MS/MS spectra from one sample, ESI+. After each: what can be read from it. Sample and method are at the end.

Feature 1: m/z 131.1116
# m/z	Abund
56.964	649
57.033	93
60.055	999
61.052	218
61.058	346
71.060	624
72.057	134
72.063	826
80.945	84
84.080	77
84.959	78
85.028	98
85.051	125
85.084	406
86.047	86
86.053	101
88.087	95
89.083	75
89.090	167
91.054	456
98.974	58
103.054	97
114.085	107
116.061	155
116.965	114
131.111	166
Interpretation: The ion is C4H12N5+. What was isolated is the M+1 isotope of that ion. It comes off at 75 s.

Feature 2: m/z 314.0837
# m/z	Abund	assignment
55.054	107	C4H7+
57.033	330	C3H5O+
57.069	999	C4H9+
58.073	194
67.054	111	C5H7+
69.069	100	C5H9+
71.085	459	C5H11+
72.088	124
81.069	93	C6H9+
82.073	63
83.085	136	C6H11+
84.088	75
85.101	235	C6H13+
86.104	116
90.907	45
95.085	136	C7H11+
96.088	95
97.101	84	C7H13+
98.104	49
109.100	97	C8H13+
110.104	58
198.074	79	C9H12NO4+
226.067	131	C8H13NNaO5+ (C3H4O3 lost)
234.072	58	C10H13NNaO4+ (CH4O4 lost)
252.083	89	C10H15NNaO5+ (CH2O3 lost)
296.073	305	C11H15NNaO7+ (H2O lost)
300.061	54
314.084	534	C11H17NNaO8+ (precursor)
Interpretation: Best ion formula, uncertain: C11H17NNaO8+. Another ion of the same compound would help confirm this. It comes off at 78 s.

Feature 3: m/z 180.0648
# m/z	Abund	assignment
55.018	85	C3H3O+
55.054	223	C4H7+
56.964	151
65.038	158	C5H5+
67.029	184
67.054	134	C5H7+
69.033	228	C4H5O+
69.044	178
79.054	287	C6H7+
81.069	141	C6H9+ (C3HNO3 lost)
83.049	139	C5H7O+ (C4H3NO2 lost)
84.959	508
93.069	198	C7H9+ (C2HNO3 lost)
95.049	123	C6H7O+ (C3H3NO2 lost)
96.055	132
97.064	99	C6H9O+ (C3HNO2 lost)
107.085	165
108.055	171
110.071	136
121.028	165	C7H5O2+ (C2H5NO lost)
121.101	177
122.058	106
124.050	861	C7H8O2+•
135.044	126	C8H7O2+ (CH3NO lost)
135.066	141
135.117	88
137.082	172
138.066	160	C8H10O2+•
142.061	164
149.023	999	C8H5O3+ (CH5N lost)
149.045	227
153.070	170
163.039	553	C9H7O3+ (NH3 lost)
163.061	162	C9H9NO2+•
165.070	85
167.055	528
Interpretation: Ion C9H10NO3+, likely [M+H]+ of C9H9NO3; structure open. It comes off at 91 s.

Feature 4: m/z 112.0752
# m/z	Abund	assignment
55.017	113	C3H3O+ (C3H7N lost)
55.054	210	C4H7+ (C2H3NO lost)
56.049	546	C3H6N+ (C3H4O lost)
56.057	105
56.964	999
57.044	72
57.070	51	C4H9+ (C2HNO lost)
58.028	41	C2H4NO+ (C4H6 lost)
58.994	122
65.038	91	C5H5+ (CH5NO lost)
66.041	63
67.054	316	C5H7+ (CH3NO lost)
68.049	516	C4H6N+ (C2H4O lost)
69.033	81	C4H5O+ (C2H5N lost)
69.044	88
69.057	111
69.069	73	C5H9+ (HNCO lost)
70.028	86	C3H4NO+ (C3H6 lost)
70.065	400	C4H8N+ (C2H2O lost)
70.928	34
82.065	74	C5H8N+ (CH2O lost)
83.036	56
83.055	69
84.044	155	C4H6NO+ (C2H4 lost)
84.080	594	C5H10N+ (CO lost)
94.028	136
94.064	234	C6H8N+ (H2O lost)
95.013	58
95.023	92
95.048	87	C6H7O+ (NH3 lost)
95.060	50
96.044	90	C5H6NO+ (CH4 lost)
97.051	49
112.075	860	C6H10NO+ (precursor)
Interpretation: The ion is C6H10NO+. It comes off at 101 s.

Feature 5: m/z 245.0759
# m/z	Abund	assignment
54.034	44	C3H4N+
55.018	82	C3H3O+
61.028	33
67.054	27
68.049	69	C4H6N+
80.049	66	C5H6N+
82.028	194	C4H4NO+
82.065	33
84.044	108	C4H6NO+
85.028	22
92.049	101	C6H6N+
93.033	23
96.044	98	C5H6NO+
100.039	311	C4H6NO2+
108.044	53	C6H6NO+
110.060	50	C6H8NO+
112.039	79	C5H6NO2+
114.055	33
120.044	178	C7H6NO+
124.039	32
125.034	999	C5H5N2O2+
126.054	24
136.039	22
138.055	43	C7H8NO2+
139.050	126	C6H7N2O2+
148.039	225	C8H6NO2+ (CH7NO4 lost)
151.050	138	C7H7N2O2+ (C2H6O4 lost)
153.066	49	C7H9N2O2+ (C2H4O4 lost)
155.045	587	C6H7N2O3+ (C3H6O3 lost)
163.050	422	C8H7N2O2+ (CH6O4 lost)
166.050	102	C8H8NO3+ (CH5NO3 lost)
167.045	363	C7H7N2O3+ (C2H6O3 lost)
179.045	234	C8H7N2O3+ (CH6O3 lost)
181.060	35
191.045	599	C9H7N2O3+ (3 H2O lost)
209.055	272	C9H9N2O4+ (2 H2O lost)
Interpretation: Likely Pseudouridine, O=c1[nH]cc(C2OC(CO)C(O)C2O)c(=O)[nH]1 (C9H12N2O6, [M+H]+). It comes off at 106 s.
Ranked candidates for C9H12N2O6 [M+H]+: Pseudouridine, O=c1[nH]cc(C2OC(CO)C(O)C2O)c(=O)[nH]1 (86%); something else (14%)

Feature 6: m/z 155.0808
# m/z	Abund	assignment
55.017	279	C3H3O+
55.054	70	C4H7+
56.049	99	C3H6N+ (C4H5NO2 lost)
56.964	999
57.033	68	C3H5O+ (C4H6N2O lost)
67.054	126	C5H7+ (C2H4N2O2 lost)
68.049	160	C4H6N+ (C3H5NO2 lost)
69.033	46	C4H5O+ (C3H6N2O lost)
73.028	36
79.054	41	C6H7+ (CH4N2O2 lost)
81.069	76	C6H9+ (CH2N2O2 lost)
83.006	88
84.044	170	C4H6NO+ (C3H5NO lost)
92.012	375
95.060	736	C5H7N2+ (C2H4O2 lost)
95.085	48
98.975	94
100.990	220
101.017	108
109.064	46
109.075	82	C6H9N2+ (CH2O2 lost)
109.100	44
110.975	209
111.043	50	C6H7O2+ (CH4N2 lost)
112.039	45	C5H6NO2+ (C2H5N lost)
116.985	41
119.001	60
119.017	46
128.022	42
128.985	293
131.018	39
136.930	39
137.070	296	C7H9N2O+ (H2O lost)
146.996	224
153.069	41
155.084	177
Interpretation: Ion C7H11N2O2+, likely [M+H]+ of C7H10N2O2; structure open. It comes off at 108 s.

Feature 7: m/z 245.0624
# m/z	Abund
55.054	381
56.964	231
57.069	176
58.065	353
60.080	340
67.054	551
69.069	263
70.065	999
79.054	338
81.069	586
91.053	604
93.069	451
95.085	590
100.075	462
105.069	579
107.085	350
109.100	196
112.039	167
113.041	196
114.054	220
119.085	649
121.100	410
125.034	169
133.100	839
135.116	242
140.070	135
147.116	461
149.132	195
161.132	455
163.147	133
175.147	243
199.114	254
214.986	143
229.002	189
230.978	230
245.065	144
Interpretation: By mass alone: 125.034 C5H5N2O2+, 119.085 C9H11+, 114.054 C5H8NO2+, 112.039 C5H6NO2+, 107.085 C8H11+, 105.069 C8H9+, 93.069 C7H9+, 91.053 C7H7+, 81.069 C6H9+, 79.054 C6H7+, 70.065 C4H8N+, 67.054 C5H7+, 58.065 C3H8N+, 57.069 C4H9+, 55.054 C4H7+. Possible markers: 91.053 (benzyl or tropylium), 70.065 (proline immonium). It comes off at 110 s.

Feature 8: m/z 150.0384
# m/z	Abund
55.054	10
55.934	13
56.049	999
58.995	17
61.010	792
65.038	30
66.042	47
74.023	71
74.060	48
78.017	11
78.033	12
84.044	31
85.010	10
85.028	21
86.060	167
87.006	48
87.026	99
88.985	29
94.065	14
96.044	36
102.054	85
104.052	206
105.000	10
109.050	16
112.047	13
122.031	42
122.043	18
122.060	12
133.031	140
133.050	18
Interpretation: By mass alone: 102.054 C4H8NO2+, 74.023 C2H4NO2+. It comes off at 114 s.

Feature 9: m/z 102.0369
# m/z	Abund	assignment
55.018	15
55.054	193	C4H7+ (HNS lost)
55.934	68
56.049	999	C3H6N+ (CH2S lost)
56.964	36
57.033	244
57.057	32
57.070	25
57.987	14
58.065	245	C3H8N+ (CS lost)
58.995	176	C2H3S+ (C2H5N lost)
59.073	17
60.044	412
60.080	37
68.049	21
69.057	13
70.065	19
72.044	34
72.080	126
74.005	20
74.023	58
74.059	92
74.096	84
76.030	30
84.016	11
84.044	93
84.080	38
85.010	165	C4H5S+ (NH3 lost)
85.028	470
87.067	99
87.993	20
94.938	12
Interpretation: Best ion formula, uncertain: C4H8NS+. Possibly formed in the source. It comes off at 115 s.

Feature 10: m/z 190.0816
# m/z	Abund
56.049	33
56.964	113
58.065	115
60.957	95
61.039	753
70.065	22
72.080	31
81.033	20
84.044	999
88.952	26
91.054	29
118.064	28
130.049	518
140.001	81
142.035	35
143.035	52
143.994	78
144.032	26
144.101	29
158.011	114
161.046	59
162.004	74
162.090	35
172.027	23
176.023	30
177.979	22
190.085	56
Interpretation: Losses from the precursor: C5H7NO3 to 61.039. By mass alone: 130.049 C5H8NO3+, 84.044 C4H6NO+, 58.065 C3H8N+. Possible markers: 84.044 (glutamate or glutamine fragment). It comes off at 123 s.

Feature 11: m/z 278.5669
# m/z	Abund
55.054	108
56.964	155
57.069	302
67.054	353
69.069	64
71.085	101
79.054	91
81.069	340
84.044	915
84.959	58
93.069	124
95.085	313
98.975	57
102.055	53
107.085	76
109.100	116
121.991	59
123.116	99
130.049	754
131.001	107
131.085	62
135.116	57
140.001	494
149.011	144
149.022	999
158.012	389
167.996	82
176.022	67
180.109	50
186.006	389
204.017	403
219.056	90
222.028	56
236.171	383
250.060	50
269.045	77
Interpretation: By mass alone: 71.085 C5H11+, 69.069 C5H9+, 67.054 C5H7+, 57.069 C4H9+, 55.054 C4H7+. It comes off at 124 s.

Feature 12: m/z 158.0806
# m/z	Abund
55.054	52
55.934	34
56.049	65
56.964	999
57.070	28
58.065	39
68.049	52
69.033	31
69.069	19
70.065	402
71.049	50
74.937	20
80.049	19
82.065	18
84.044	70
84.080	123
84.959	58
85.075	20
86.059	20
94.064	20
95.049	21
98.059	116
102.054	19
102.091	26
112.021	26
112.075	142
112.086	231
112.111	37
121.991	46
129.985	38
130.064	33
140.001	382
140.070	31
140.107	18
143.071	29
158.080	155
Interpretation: Ion C7H12NO3+, likely [M+H]+ of C7H11NO3; structure open. Much of the strong signal is not assigned to this ion. It comes off at 125 s.

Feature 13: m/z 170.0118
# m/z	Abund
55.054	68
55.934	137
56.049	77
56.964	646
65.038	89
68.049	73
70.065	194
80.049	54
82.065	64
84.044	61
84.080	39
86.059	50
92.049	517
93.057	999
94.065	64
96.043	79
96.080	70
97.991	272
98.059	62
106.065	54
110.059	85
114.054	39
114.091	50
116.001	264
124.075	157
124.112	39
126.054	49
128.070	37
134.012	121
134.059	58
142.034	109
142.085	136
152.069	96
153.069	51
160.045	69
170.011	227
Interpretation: By mass alone: 96.043 C5H6NO+, 92.049 C6H6N+, 65.038 C5H5+. It comes off at 127 s.

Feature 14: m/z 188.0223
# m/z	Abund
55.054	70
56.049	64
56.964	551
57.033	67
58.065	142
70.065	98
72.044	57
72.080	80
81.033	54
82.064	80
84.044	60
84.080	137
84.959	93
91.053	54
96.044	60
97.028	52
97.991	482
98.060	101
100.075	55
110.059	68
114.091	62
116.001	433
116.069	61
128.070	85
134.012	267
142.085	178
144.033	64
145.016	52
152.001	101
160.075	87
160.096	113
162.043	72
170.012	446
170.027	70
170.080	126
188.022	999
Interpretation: Losses from the precursor: H2O to 170.012, 2 H2O to 152.001, CO2 to 144.033. By mass alone: 110.059 C6H8NO+, 97.028 C5H5O2+, 84.044 C4H6NO+, 81.033 C5H5O+, 72.044 C3H6NO+, 57.033 C3H5O+, 56.049 C3H6N+, 55.054 C4H7+. It comes off at 127 s.

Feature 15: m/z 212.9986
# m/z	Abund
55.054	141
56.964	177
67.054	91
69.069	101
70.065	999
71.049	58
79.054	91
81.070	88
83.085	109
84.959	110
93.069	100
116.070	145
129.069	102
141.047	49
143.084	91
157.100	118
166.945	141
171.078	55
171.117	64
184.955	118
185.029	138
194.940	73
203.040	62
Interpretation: Unassigned. It comes off at 143 s.

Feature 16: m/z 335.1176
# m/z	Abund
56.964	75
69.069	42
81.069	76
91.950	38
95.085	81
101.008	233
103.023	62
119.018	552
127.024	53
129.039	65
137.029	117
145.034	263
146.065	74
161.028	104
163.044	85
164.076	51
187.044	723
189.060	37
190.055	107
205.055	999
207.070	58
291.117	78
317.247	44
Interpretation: By mass alone: 95.085 C7H11+, 81.069 C6H9+. It comes off at 178 s.

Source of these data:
Organism or sample type: Homo sapiens
MS platform: Orbitrap Fusion Lumos
Run details: method: C18 HSS T3, positive mode; group: suite 1 material C; extract: cold ethanol protein precipitation; material: plasma (NIST RM 8231 suite)
Dataset: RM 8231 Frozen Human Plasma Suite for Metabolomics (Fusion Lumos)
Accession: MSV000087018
